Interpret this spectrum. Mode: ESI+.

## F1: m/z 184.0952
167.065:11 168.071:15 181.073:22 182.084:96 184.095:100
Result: Tentative composition C12H11N2+. The selected precursor is its M+1 isotope peak. RT = 2.9 min

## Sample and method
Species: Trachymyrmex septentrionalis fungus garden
Mass spectrometer: maXis
Material: fungus garden
Extract: dichloromethane/methanol
Method: C18 reversed phase, ESI, maXis Q-TOF
Project: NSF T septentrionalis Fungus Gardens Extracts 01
